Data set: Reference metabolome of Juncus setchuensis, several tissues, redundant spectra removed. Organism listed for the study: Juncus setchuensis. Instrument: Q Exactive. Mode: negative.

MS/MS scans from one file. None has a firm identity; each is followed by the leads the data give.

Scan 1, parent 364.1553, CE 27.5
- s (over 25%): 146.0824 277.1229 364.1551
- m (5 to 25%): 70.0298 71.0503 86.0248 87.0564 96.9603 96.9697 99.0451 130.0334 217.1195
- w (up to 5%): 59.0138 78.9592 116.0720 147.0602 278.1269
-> Tentative formulas, best first: C14H26N3O6S- (score 0.63, explains 86%). The first would be C14H27N3O6S as [M-H]-. Under C14H26N3O6S-: assigned ions: 277.1229 C11H21N2O4S-, 217.1195 C9H17N2O4-, 147.0602 C5H11N2OS-, 146.0824 C6H12NO3-, 130.0334 C5H8NOS-, 116.0720 C5H10NO2-, 99.0451 C5H7O2-, 96.9603 HO4S-, 87.0564 C3H7N2O-, 86.0248 C3H4NO2-, 71.0503 C4H7O-, 70.0298 C3H4NO-. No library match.

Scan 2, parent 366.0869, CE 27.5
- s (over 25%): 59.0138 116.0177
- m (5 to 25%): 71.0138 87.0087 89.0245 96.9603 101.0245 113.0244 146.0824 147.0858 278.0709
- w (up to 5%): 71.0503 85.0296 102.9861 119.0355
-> Best ion formula, uncertain: C13H20NO9S-. Confidence 0.77.
Annotated peaks: 278.0709 C10H16NO6S- loss of C3H4O3; 147.0858 C7H15OS-; 146.0824 C6H12NO3-; 119.0355 C4H7O4-; 116.0177 C4H6NOS-; 113.0244 C5H5O3-; 101.0245 C4H5O3-; 96.9603 HO4S-; 89.0245 C3H5O3-; 87.0087 C3H3O3-; 71.0138 C3H3O2-; 59.0138 C2H3O2-

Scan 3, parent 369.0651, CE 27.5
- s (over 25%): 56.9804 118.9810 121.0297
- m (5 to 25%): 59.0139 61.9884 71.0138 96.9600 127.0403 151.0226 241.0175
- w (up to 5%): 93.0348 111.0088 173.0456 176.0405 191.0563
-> Tentative formulas, best first: C16H17O8S- (score 0.64, explains 89%). The first would be C16H18O8S as [M-H]-. Under C16H17O8S-: assigned ions: 241.0175 C10H9O5S-, 191.0563 C7H11O6-, 151.0226 C8H7OS-, 127.0403 C6H7O3-, 121.0297 C7H5O2-, 118.9810 C3H3O3S-, 96.9600 HO4S-, 71.0138 C3H3O2-, 59.0139 C2H3O2-, 56.9804 C2HS-. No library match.

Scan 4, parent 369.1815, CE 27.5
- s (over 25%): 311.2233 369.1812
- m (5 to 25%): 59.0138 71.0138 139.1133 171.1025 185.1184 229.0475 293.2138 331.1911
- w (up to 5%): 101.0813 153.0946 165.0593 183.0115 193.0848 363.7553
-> Low-mass fragments fit 139.1133 C9H15O-, 71.0138 C3H3O2-, 59.0138 C2H3O2-. No formula scored well. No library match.

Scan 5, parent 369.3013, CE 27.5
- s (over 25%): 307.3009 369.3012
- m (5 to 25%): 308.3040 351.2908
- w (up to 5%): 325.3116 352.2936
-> Likely Docosanedioate, O=C(O)CCCCCCCCCCCCCCCCCCCCC(=O)O or a close isomer (C22H42O4, [M-H]-). Likely class: Fatty Acyls. Confidence 0.75.
Annotated peaks: 369.3012 C22H41O4- precursor; 351.2908 C22H39O3- loss of H2O; 307.3009 C21H39O- loss of CH2O3
Candidates for C22H42O4 [M-H]-, with the chance of each: 0.75 Docosanedioate, O=C(O)CCCCCCCCCCCCCCCCCCCCC(=O)O; 0.25 other

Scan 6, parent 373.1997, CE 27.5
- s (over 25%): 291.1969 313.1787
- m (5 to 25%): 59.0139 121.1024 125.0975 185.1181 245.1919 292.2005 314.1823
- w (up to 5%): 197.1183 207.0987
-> Precursor loses C2H4O2 to 313.1787. Low-mass fragments fit 125.0975 C8H13O-, 121.1024 C9H13-, 59.0139 C2H3O2-. No formula scored well. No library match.

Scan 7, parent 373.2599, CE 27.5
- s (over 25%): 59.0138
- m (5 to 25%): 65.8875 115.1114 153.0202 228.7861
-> Ion C20H37O6-, likely [M-H]- of C20H38O6; structure open. Confidence 0.87.
Annotated peaks: 153.0202 C7H5O4-; 59.0138 C2H3O2-
Candidates for C19H36O4 [M+HCOO]-, with the chance of each: 0.14 Avocadene 1-acetate, C=CCCCCCCCCCCCC(O)CC(O)COC(C)=O; 0.04 1,2-dihydroxyheptadec-16-en-4-yl acetate, C=CCCCCCCCCCCCC(CC(O)CO)OC(C)=O; 0.82 other

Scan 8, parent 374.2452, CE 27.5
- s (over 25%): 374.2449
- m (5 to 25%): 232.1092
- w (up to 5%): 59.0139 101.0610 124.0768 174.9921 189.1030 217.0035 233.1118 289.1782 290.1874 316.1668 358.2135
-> Ion C21H32N3O3-, likely [M-H]- of C21H33N3O3; structure open. Likely class: Benzene and substituted derivatives. Confidence 0.80.
Annotated peaks: 374.2449 C21H32N3O3- precursor; 358.2135 C20H28N3O3- loss of CH4; 316.1668 C17H22N3O3- loss of C4H10; 290.1874 C16H24N3O2- loss of C5H8O; 232.1092 C12H14N3O2- loss of C9H18O; 189.1030 C11H13N2O- loss of C10H19NO2; 124.0768 C7H10NO-; 101.0610 C5H9O2-; 59.0139 C2H3O2-
Candidates for C21H33N3O3 [M-H]-, with the chance of each: 0.47 CC(C)(C)C(=O)Nc1cc(NC(=O)C(C)(C)C)cc(NC(=O)C(C)(C)C)c1; 0.04 CC(C)(C)C(=O)Nc1ccc(NC(=O)C(C)(C)C)c(NC(=O)C(C)(C)C)c1; 0.04 N-[3,5-bis(2-methylbutanoylamino)phenyl]-2-methylbutanamide, CCC(C)C(=O)Nc1cc(NC(=O)C(C)CC)cc(NC(=O)C(C)CC)c1; 0.45 other

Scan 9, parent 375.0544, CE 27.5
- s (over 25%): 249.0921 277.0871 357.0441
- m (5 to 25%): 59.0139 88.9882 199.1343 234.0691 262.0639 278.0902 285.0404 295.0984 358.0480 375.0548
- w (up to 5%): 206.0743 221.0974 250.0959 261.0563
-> Best ion formula, uncertain: C18H15O7S-. Confidence 0.59.
Annotated peaks: 375.0548 C18H15O7S- precursor; 357.0441 C18H13O6S- loss of H2O; 295.0984 C18H15O4- loss of SO3; 285.0404 C15H9O6- loss of C3H6OS; 277.0871 C18H13O3- loss of H2O4S; 262.0639 C17H10O3-•; 261.0563 C17H9O3- loss of CH6O4S; 249.0921 C17H13O2- loss of CH2O5S; 88.9882 C2HO4-; 59.0139 C2H3O2-

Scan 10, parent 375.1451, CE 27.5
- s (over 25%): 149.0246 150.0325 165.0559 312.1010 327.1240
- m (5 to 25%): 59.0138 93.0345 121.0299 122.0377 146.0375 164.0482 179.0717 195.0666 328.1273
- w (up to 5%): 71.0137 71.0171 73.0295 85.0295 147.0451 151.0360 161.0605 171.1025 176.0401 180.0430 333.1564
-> [M-H]- of C20H24O7; best candidate, uncertain: COc1cc(C(O)C(CO)Oc2ccc(C=CCO)cc2OC)ccc1O. Confidence 0.52.
Annotated peaks: 327.1240 C19H19O5- loss of CH4O2; 312.1010 C18H16O5-•; 195.0666 C10H11O4- loss of C10H12O3; 179.0717 C10H11O3- loss of C10H12O4; 165.0559 C9H9O3-; 164.0482 C9H8O3-•; 150.0325 C8H6O3-•; 149.0246 C8H5O3-; 122.0377 C7H6O2-•; 121.0299 C7H5O2-; 93.0345 C6H5O-; 59.0138 C2H3O2-
Candidates for C20H24O7 [M-H]-, with the chance of each: 0.52 COc1cc(C(O)C(CO)Oc2ccc(C=CCO)cc2OC)ccc1O; 0.05 COc1cc(C=CCO)ccc1Oc1ccc(C(O)C(O)CO)cc1OC; 0.05 COc1cc(C(O)C(CO)Oc2cccc(OC)c2C=CCO)ccc1O; 0.38 other

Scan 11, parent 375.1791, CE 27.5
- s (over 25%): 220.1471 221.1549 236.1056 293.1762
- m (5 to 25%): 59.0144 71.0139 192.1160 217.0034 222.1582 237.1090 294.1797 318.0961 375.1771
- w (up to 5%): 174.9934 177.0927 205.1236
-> Low-mass fragments fit 71.0139 C3H3O2-, 59.0144 C2H3O2-. No formula scored well. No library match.

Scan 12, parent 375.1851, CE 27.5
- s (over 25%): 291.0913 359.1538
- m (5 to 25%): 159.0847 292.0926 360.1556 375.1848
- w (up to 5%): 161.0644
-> Tentative formulas, best first: C18H31O6S- (score 0.24, explains 71%). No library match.

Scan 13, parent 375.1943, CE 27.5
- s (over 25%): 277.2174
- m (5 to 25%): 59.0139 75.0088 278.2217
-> Precursor loses H3PO4 to 277.2174. Tentative formulas, best first: C18H32O6P- (score 0.76, explains 65%). The first would be C18H33O6P as [M-H]-. Under C18H32O6P-: assigned ions: 277.2174 C18H29O2-, 75.0088 C2H3O3-, 59.0139 C2H3O2-. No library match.

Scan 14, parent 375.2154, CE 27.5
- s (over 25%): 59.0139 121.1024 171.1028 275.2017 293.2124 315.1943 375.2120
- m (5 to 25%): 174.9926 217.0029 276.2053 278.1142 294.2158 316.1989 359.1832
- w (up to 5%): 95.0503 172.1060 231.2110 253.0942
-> Precursor loses C2H4O2 to 315.1943. Low-mass fragments fit 171.1028 C9H15O3-, 121.1024 C9H13-, 59.0139 C2H3O2-. No formula scored well. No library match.

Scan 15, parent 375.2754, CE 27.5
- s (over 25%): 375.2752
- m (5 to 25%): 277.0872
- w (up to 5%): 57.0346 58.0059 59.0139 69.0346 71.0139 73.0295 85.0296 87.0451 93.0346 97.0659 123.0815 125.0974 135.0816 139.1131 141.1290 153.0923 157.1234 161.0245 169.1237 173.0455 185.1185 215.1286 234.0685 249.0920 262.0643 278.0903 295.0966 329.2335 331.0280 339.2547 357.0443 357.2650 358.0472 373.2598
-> Ion C20H39O6-, likely [M-H]- of C20H40O6; structure open.

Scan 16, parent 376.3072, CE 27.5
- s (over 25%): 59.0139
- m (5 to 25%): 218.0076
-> Best ion formula, uncertain: C20H42NO5-. Confidence 0.81.
Annotated peaks: 59.0139 C2H3O2-
